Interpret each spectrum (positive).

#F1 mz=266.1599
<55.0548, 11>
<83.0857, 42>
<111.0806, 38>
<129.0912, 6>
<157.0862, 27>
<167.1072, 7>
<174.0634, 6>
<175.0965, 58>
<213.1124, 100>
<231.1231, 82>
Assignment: Fragment formulas: 231.1231 C11H19O5+, 213.1124 C11H17O4+, 175.0965 C8H15O4+, 83.0857 C6H11+. A weak lead: MG 8:1;O2, C11H20O6, [M+NH4]+. Elutes at 153 s.

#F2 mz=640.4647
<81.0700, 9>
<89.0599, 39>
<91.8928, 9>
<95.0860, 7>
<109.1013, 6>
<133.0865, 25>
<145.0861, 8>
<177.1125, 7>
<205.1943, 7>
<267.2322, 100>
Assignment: Best ion formula, uncertain: C32H66NO11+. This spectrum alone may not be enough to confirm it. Elutes at 341 s.

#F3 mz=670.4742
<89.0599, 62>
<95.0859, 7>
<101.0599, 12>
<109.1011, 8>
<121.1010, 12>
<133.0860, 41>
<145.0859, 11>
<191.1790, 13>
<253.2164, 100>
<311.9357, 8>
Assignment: Fragments with one fitting formula: 133.0860 C6H13O3+, 121.1010 C9H13+, 89.0599 C4H9O2+. Elutes at 330 s.

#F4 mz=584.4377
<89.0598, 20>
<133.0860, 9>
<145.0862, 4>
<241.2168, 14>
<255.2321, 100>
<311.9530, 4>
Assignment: Assigned ions: 255.2321 C16H31O2+, 89.0598 C4H9O2+. Best ion formula, uncertain: C29H62NO10+. Elutes at 348 s.

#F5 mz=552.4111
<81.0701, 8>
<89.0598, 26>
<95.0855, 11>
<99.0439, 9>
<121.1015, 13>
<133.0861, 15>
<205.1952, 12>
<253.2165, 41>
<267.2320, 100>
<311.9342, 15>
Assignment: Best ion formula, uncertain: C28H58NO9+. Another ion of the same compound would help confirm this. Elutes at 346 s.

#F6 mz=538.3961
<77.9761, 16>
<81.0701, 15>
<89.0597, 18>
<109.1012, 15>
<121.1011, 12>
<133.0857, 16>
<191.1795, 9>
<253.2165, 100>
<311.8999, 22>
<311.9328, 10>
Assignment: Ranked ion formulas (unconfirmed): C27H56NO9+, score 0.36. Fragments with one fitting formula: 133.0857 C6H13O3+, 109.1012 C8H13+, 89.0597 C4H9O2+. Elutes at 328 s.

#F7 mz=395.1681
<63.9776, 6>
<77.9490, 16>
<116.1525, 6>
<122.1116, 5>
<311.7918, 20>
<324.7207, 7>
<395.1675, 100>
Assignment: Ion formula C15H32KO9+; adduct and structure open. Another ion of the same compound would help confirm this. Elutes at 106 s.

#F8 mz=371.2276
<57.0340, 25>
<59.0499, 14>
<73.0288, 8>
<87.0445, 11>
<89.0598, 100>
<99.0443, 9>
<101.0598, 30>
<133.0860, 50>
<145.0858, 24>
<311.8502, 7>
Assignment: Assigned ions: 133.0860 C6H13O3+, 89.0598 C4H9O2+. Tentatively Octaethylene glycol, OCCOCCOCCOCCOCCOCCOCCOCCO or a related isomer (C16H34O9, [M+H]+). Elutes at 134 s.
Possible structures for C16H34O9 [M+H]+ (probability): Octaethylene glycol, OCCOCCOCCOCCOCCOCCOCCOCCO, p=42%; COC(COCCOCCOCCOCCOCCOCCO)OC, p=4%; none of these, p=54%

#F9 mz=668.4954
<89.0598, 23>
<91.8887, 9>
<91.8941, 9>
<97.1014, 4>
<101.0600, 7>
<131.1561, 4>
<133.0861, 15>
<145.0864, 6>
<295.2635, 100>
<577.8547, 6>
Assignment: Ion C34H70NO11+, likely [M+NH4]+ of C34H66O11; structure open. This scan alone may not settle the call. Elutes at 373 s.

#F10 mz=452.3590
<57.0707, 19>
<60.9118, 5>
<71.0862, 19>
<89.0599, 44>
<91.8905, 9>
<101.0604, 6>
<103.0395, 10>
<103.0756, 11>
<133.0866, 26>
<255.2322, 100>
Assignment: Fragments with one fitting formula: 103.0756 C5H11O2+, 103.0395 C4H7O3+, 89.0599 C4H9O2+. Elutes at 353 s.

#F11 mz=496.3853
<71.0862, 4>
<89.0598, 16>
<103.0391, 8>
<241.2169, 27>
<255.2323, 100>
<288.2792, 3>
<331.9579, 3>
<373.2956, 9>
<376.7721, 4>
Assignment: Best ion formula, uncertain: C25H54NO8+. Another ion of the same compound would help confirm this. Elutes at 349 s.

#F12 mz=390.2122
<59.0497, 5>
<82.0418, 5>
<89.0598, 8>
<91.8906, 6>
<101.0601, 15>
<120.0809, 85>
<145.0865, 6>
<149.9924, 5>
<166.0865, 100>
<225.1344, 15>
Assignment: Ranked ion formulas (unconfirmed): C18H32NO8+, score 0.79. If right, neutral C18H28O8, [M+NH4]+. Under C18H32NO8+: fragment formulas: 225.1344 C9H21O6+, 166.0865 C9H12NO2+. Elutes at 30 s.

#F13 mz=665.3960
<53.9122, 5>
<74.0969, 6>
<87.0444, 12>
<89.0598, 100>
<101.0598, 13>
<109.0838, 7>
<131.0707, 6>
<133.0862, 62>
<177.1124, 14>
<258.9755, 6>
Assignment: Assigned ions: 177.1124 C8H17O4+, 133.0862 C6H13O3+, 131.0707 C6H11O3+, 101.0598 C5H9O2+, 89.0598 C4H9O2+, 87.0444 C4H7O2+. Best ion formula, uncertain: C29H61O16+. Elutes at 164 s.
Possible structures for C29H60O16 [M+H]+ (probability): OCCOCCOCCOCCOCCOCCOCCOCC(O)COCCOCCOCCOCCOCCOCCO (in silico), p=5%; OCCOCCOCCOCCOCCOCCOCCOCCOCCOCCOCCOCCOCCOCC(O)CO (in silico), p=3%; OCCOCCOCCOCCOCCOCCOCCOCOCCOCCOCCOCCOCCOCCOCCO (in silico), p=3%; none of these, p=89%

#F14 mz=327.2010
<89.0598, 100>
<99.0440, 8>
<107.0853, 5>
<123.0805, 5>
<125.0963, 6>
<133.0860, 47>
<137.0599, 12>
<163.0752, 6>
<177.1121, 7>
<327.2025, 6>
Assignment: Peaks explained: 177.1121 C8H17O4+, 163.0752 C10H11O2+, 137.0599 C8H9O2+, 133.0860 C6H13O3+, 99.0440 C5H7O2+, 89.0598 C4H9O2+. [M+H]+ of C14H30O8; best candidate, uncertain: heptaethylene glycol, OCCOCCOCCOCCOCCOCCOCCO. Elutes at 179 s.
Possible structures for C14H30O8 [M+H]+ (probability): heptaethylene glycol, OCCOCCOCCOCCOCCOCCOCCO, p=58%; none of these, p=42%

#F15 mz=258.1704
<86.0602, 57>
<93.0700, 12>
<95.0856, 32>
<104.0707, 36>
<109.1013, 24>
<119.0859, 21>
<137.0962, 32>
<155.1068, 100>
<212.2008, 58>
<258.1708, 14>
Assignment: Assigned ions: 155.1068 C9H15O2+, 104.0707 C4H10NO2+, 86.0602 C4H8NO+. Ion C13H24NO4+, likely [M+H]+ of C13H23NO4; structure open. Elutes at 197 s.

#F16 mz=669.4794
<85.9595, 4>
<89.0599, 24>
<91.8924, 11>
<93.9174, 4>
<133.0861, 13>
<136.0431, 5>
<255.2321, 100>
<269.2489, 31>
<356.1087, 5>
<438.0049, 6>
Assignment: Main product ions: 255.2321 C16H31O2+, 89.0599 C4H9O2+. Best ion formula, uncertain: C34H69O12+. Elutes at 366 s.
Possible structures for C34H68O12 [M+H]+ (probability): CCCCCCCCCCCCCC(=O)OCCOCCOCCOCCOCCOCCOCCOCCOCCOCCO, p=27%; none of these, p=73%

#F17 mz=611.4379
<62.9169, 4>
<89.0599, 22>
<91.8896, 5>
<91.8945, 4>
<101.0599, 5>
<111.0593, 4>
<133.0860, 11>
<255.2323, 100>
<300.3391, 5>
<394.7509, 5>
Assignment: Best ion formula, uncertain: C31H63O11+. Another ion of the same compound would help confirm this. Elutes at 352 s.

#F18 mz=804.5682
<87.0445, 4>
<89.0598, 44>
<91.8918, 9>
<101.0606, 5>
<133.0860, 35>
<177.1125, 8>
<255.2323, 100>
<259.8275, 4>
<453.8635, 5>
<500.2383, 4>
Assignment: Fragments with one fitting formula: 133.0860 C6H13O3+, 89.0598 C4H9O2+. Elutes at 348 s.

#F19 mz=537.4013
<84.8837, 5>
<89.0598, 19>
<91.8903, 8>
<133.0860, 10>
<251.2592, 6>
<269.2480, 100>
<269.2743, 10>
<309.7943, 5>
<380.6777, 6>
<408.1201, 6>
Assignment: Fragments with one fitting formula: 133.0860 C6H13O3+, 89.0598 C4H9O2+. Elutes at 367 s.

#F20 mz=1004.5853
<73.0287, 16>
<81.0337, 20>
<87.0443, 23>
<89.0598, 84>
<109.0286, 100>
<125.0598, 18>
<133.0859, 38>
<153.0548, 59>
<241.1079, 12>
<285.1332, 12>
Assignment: Fragments with one fitting formula: 153.0548 C8H9O3+, 109.0286 C6H5O2+, 89.0598 C4H9O2+. Elutes at 176 s.

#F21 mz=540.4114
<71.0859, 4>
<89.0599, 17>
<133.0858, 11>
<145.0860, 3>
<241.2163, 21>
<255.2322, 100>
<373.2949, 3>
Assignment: Best ion formula, uncertain: C27H58NO9+. This spectrum alone may not be enough to confirm it. Elutes at 349 s.
Possible structures for C27H54O9 [M+NH4]+ (probability): CCCCCCCCCCCC(=O)OCCOCCOCCOCCOCCOCCOCCOC, p=21%; none of these, p=79%

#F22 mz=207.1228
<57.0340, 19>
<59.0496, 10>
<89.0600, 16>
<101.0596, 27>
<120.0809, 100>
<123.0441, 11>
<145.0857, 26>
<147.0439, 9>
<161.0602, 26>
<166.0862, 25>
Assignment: Fragments with one fitting formula: 145.0857 C7H13O3+, 120.0809 C8H10N+, 101.0596 C5H9O2+. Elutes at 29 s.

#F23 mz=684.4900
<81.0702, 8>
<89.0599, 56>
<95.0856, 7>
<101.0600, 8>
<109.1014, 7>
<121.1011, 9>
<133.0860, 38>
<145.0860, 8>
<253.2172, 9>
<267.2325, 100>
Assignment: Best ion formula, uncertain: C34H70NO12+. This spectrum alone may not be enough to confirm it. Elutes at 341 s.

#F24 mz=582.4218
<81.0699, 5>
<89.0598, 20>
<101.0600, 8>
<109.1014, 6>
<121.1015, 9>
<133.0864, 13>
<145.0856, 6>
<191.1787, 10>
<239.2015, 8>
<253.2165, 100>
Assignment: Best ion formula, uncertain: C29H60NO10+. Another ion of the same compound would help confirm this. Elutes at 328 s.

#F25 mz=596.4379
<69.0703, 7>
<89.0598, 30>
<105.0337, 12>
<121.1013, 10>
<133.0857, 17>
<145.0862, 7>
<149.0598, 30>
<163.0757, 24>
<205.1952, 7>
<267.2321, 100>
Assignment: Best ion formula, uncertain: C30H62NO10+. Another ion of the same compound would help confirm this. Elutes at 343 s.

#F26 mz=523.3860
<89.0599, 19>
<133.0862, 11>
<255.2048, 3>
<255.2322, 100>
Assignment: Fragments with one fitting formula: 133.0862 C6H13O3+, 89.0599 C4H9O2+. Elutes at 354 s.

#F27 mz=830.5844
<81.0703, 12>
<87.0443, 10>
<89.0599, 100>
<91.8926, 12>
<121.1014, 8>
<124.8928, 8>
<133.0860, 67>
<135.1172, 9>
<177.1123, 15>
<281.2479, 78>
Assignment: Fragments with one fitting formula: 133.0860 C6H13O3+, 89.0599 C4H9O2+, 81.0703 C6H9+. Elutes at 358 s.

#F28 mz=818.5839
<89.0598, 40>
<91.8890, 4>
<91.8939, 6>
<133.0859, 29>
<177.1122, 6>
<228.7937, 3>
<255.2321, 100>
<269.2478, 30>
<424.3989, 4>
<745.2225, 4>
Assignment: Peaks explained: 255.2321 C16H31O2+, 89.0598 C4H9O2+. Likely CCCCCCCCCCCCCC(=O)OCCOCCOCCOCCOCCOCCOCCOCCOCCOCCOCCOCCOCCO or a close isomer (C40H80O15, [M+NH4]+). Class: Fatty Acyls. Elutes at 362 s.
Possible structures for C40H80O15 [M+NH4]+ (probability): CCCCCCCCCCCCCC(=O)OCCOCCOCCOCCOCCOCCOCCOCCOCCOCCOCCOCCOCCO, p=73%; none of these, p=27%

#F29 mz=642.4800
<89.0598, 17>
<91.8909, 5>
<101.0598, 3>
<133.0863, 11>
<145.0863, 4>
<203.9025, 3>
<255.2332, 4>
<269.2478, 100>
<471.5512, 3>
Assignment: Tentatively CCCCCCCCCCCCCC(=O)OCCOCCOCCOCCOCCOCCOCCOCCOCCO or a related isomer (C32H64O11, [M+NH4]+). This scan alone may not settle the call. Elutes at 360 s.
Possible structures for C32H64O11 [M+NH4]+ (probability): CCCCCCCCCCCCCC(=O)OCCOCCOCCOCCOCCOCCOCCOCCOCCO, p=58%; none of these, p=42%

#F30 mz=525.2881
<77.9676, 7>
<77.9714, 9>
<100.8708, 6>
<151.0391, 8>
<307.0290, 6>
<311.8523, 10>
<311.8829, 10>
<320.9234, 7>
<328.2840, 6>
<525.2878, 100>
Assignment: Ion formula C22H46NaO12+; adduct and structure open. Another ion of the same compound would help confirm this. Elutes at 157 s.

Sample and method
Source: Homo sapiens
Instrument: Q Exactive
Material: skin swab
Project: Pharm vs Control Skin study
